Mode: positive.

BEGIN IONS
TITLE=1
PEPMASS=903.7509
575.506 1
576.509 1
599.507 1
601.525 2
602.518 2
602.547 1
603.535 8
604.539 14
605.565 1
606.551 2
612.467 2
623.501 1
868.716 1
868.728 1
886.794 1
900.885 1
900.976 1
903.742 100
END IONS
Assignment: Ion formula C55H100NO8+; adduct and structure open. What was isolated is the M+1 isotope of that ion. RT 8.5 min.

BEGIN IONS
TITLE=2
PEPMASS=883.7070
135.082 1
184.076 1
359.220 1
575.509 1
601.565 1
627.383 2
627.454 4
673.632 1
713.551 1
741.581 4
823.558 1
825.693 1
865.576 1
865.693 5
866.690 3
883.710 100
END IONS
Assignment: Losses from the precursor: H2O to 865.693. By mass alone: 135.082 C9H11O+. RT 8.9 min.

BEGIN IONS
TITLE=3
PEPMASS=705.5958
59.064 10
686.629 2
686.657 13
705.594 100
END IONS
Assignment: Tentative composition C39H82N2O6P+. This scan alone may not settle the call. RT 9.0 min.

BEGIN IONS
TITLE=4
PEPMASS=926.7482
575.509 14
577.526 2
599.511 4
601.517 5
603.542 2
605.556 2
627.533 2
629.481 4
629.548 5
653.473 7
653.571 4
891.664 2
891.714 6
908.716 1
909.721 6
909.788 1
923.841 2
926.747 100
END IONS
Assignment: Tentative composition C57H100NO8+. Likely class: Glycerolipids. This scan alone may not settle the call. RT 9.1 min.
Peak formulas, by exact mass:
  575.509 = C40H65NO+•
  577.526 = C40H67NO+•
  605.556 = C42H71NO+•
  627.533 = C41H71O4+
  629.481 = C39H65O6+
  653.571 = C40H77O6+
  891.714 = C57H95O7+
  909.721 = C57H97O8+
  926.747 = precursor

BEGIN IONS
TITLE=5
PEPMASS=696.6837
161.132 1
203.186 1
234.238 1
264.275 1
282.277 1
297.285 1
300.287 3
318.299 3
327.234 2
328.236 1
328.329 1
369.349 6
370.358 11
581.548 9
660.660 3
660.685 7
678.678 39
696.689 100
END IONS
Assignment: Tentative composition C44H90NO4+. This scan alone may not settle the call. RT 9.1 min.
Peak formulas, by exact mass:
  318.299 = C18H40NO3+
  678.678 = C44H88NO3+
  696.689 = precursor

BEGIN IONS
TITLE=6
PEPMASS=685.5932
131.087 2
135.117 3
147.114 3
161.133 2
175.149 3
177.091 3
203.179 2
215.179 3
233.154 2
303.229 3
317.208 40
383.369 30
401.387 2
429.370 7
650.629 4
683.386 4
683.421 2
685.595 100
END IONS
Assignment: Tentative composition C48H77O2+. RT 9.4 min.

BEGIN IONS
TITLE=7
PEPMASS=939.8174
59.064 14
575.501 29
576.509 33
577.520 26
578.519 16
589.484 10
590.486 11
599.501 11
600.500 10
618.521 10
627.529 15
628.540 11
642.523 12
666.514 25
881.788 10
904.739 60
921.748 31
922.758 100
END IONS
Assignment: Tentative composition C59H107N2O6+. This ion alone may not settle the call. RT 9.4 min.

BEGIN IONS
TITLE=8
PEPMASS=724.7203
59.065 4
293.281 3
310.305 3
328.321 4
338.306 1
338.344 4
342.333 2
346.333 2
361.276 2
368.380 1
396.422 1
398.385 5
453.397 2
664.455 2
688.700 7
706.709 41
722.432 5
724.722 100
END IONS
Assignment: Losses from the precursor: H2O to 706.709, 2 H2O to 688.700. RT 9.4 min.

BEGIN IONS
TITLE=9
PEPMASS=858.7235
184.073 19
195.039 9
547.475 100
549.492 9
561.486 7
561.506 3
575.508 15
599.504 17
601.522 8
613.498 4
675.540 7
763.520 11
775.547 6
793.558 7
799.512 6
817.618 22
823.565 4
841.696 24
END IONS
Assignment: Tentative composition C53H96NO7+. RT 9.5 min.
Peak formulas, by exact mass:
  184.073 = C9H12O4+•
  547.475 = C35H63O4+
  561.486 = C36H65O4+
  575.508 = C37H67O4+
  599.504 = C39H67O4+
  601.522 = C39H69O4+
  841.696 = C53H93O7+

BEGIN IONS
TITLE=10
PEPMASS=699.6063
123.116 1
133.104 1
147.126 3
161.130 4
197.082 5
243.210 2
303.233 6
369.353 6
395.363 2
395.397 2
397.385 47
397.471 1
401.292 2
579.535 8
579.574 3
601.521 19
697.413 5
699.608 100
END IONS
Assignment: Tentative formulas, best first: C44H79N2O4+, score 0.13. RT 9.5 min.

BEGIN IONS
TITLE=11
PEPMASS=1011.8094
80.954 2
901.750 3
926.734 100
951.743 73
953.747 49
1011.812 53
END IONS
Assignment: Tentative composition C65H107N2O6+. This ion alone may not settle the call. RT 10.1 min.
Peak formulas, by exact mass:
  926.734 = C61H98O6+•
  951.743 = C63H99O6+
  953.747 = C62H99NO6+•
  1011.812 = precursor

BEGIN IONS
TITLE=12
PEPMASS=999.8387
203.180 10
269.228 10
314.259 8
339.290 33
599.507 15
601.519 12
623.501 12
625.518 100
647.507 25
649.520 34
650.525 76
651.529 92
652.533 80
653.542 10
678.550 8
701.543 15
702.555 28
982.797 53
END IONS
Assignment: Tentative composition C64H112NaO6+. RT 10.1 min.
Peak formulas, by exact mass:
  203.180 = C15H23+
  269.228 = C20H29+
  339.290 = C21H39O3+
  599.507 = C39H67O4+
  623.501 = C39H68NaO4+
  647.507 = C43H67O4+
  702.555 = C45H75NaO4+•

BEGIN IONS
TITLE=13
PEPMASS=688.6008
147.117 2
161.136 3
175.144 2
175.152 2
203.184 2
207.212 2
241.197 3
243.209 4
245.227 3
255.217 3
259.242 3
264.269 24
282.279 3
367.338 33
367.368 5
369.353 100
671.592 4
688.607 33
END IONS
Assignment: Tentative composition C47H78NO2+. This scan alone may not settle the call. RT 10.4 min.
Peak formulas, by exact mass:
  264.269 = C18H34N+
  367.338 = C27H43+
  369.353 = C27H45+
  688.607 = precursor

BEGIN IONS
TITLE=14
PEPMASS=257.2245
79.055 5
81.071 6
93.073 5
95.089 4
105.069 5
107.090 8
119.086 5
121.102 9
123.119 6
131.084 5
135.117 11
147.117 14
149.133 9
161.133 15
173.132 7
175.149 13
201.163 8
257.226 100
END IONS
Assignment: Tentative formulas, best first: C14H29N2O2+, score 0.10. By mass alone: 149.133 C11H17+, 147.117 C11H15+, 135.117 C10H15+, 121.102 C9H13+, 105.069 C8H9+, 79.055 C6H7+. RT 10.5 min.

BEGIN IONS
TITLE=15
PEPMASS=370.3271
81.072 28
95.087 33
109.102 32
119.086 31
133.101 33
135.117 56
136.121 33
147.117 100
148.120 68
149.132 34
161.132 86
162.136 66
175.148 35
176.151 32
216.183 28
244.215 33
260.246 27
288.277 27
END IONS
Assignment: By mass alone: 161.132 C12H17+, 149.132 C11H17+, 147.117 C11H15+, 135.117 C10H15+, 133.101 C10H13+, 119.086 C9H11+, 109.102 C8H13+. RT 10.5 min.

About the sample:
Source given for the study: Homo sapiens/Rattus norvegicus
Method: QTOF positive mode
Title: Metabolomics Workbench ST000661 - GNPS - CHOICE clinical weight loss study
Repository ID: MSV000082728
